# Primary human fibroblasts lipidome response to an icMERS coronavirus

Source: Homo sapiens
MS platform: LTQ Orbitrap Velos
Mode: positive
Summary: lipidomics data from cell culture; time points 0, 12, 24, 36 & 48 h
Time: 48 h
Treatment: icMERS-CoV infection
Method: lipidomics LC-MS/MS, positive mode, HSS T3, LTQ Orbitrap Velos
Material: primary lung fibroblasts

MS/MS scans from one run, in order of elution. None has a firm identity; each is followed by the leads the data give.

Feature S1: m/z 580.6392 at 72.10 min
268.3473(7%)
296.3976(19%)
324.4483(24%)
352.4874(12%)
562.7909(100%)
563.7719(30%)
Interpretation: Reads as inorganic or metal-containing ion. A better scan would help confirm this.

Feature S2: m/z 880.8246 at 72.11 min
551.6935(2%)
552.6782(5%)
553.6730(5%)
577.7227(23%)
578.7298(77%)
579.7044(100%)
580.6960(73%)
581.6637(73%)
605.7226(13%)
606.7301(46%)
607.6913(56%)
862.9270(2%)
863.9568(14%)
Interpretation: Tentative composition C55H108NO6+. The selected precursor is its M+2 isotope peak.

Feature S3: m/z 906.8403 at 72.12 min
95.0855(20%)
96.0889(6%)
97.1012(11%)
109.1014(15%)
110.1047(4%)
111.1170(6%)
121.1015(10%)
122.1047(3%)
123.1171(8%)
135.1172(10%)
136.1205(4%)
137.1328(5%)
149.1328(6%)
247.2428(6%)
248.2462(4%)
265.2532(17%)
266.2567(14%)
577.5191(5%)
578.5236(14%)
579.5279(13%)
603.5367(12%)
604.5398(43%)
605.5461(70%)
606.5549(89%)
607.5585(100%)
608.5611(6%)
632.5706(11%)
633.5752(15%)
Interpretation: Ion formula C57H110NO6+; adduct and structure open. The selected precursor is its M+2 isotope peak.
